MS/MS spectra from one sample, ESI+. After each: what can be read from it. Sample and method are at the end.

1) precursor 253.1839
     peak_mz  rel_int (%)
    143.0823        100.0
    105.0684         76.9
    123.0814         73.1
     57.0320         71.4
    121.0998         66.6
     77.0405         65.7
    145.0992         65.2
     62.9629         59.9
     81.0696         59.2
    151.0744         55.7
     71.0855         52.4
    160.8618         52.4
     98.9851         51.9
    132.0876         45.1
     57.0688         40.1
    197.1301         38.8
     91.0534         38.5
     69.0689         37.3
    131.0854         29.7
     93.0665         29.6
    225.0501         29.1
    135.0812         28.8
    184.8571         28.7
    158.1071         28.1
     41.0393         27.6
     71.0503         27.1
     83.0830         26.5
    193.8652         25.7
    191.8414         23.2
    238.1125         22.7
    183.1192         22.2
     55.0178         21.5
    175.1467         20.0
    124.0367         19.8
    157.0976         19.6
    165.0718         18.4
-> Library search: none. No confident formula. Low-mass fragments fit 41.0393 C3H5+. RT 510 s.

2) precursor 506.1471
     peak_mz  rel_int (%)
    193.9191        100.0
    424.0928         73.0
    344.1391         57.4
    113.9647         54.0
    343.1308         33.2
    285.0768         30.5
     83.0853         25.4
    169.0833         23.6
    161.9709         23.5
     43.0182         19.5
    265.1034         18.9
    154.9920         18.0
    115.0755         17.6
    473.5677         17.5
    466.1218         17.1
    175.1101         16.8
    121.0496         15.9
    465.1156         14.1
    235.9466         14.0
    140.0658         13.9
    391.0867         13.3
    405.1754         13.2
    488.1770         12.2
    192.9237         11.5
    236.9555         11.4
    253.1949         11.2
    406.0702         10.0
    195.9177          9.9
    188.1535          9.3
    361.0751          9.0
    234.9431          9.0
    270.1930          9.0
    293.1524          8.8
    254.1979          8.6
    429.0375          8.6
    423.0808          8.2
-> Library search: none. No confident formula. Low-mass fragments fit 83.0853 C6H11+, 43.0182 C2H3O+. RT 509 s.

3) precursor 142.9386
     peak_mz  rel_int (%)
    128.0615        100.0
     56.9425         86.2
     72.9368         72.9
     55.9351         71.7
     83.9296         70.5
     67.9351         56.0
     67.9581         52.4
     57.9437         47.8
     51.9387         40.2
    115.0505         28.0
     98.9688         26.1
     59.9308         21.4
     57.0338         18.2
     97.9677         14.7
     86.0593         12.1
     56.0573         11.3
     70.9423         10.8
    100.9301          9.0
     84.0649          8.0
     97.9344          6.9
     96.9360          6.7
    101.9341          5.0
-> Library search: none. No confident formula. RT 511 s.

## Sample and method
Source: Homo sapiens
Instrument: 6545 Q-TOF LC/MS
Method: reversed-phase LC
Dose: 5 uL injection
Study: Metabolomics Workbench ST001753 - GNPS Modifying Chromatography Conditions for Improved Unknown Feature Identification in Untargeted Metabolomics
Tags: GNPS
